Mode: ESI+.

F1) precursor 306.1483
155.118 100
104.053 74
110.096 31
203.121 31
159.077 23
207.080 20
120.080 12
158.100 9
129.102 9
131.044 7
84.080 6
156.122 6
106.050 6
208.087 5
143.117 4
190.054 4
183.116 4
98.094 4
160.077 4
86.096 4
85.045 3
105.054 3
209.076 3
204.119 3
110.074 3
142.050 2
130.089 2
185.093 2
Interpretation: Tentative formulas, best first: C12H24N3O4S+ 0.27. By mass alone: 129.102 C6H13N2O+, 120.080 C8H10N+, 110.096 C7H12N+, 106.050 C3H8NO3+, 84.080 C5H10N+. It comes off at 1.0 min.

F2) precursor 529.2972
317.144 100 C12H21N4O6+
212.104 56 C9H14N3O3+
155.081 54 C7H11N2O2+
286.141 42 C12H20N3O5+
189.087 38
220.094 31
203.067 30 C8H7N6O+
86.095 27
127.086 25
230.114 21 C9H16N3O4+
185.169 19
184.110 16
110.070 14 C5H8N3+
183.151 13
299.133 13 C12H19N4O5+
343.164 12 C16H25NO7+•
318.146 12
199.107 11
300.118 11
301.119 10
167.080 10
87.056 9 C3H7N2O+
102.056 9
242.149 9 C11H20N3O3+
115.083 9
141.100 9
287.137 9
186.038 8
Interpretation: Best ion formula, uncertain: C23H41N6O8+. It comes off at 2.2 min.
Ranked candidates for C23H40N6O8 [M+H]+: CCC(C)C(N)C(=O)NC(C(=O)N1CCCC1C(=O)NC(CC(N)=O)C(=O)NC(CO)C(=O)O)C(C)C: 0.14 | none of these: 0.86

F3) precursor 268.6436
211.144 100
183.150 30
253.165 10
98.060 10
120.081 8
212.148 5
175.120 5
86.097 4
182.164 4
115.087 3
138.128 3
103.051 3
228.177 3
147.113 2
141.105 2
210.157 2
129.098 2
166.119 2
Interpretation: Unassigned. It comes off at 1.9 min.

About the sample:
Species: Enterococcus faecalis
MS platform: maXis
Sample: medium: fecal culture medium with bile salts; strain: Enterococcus faecalis ERV103; method: polar C18 reverse phase, positive ESI, maXis Q-ToF; time: 72 h anaerobic incubation; extract: methanol; material: bacterial culture
Study: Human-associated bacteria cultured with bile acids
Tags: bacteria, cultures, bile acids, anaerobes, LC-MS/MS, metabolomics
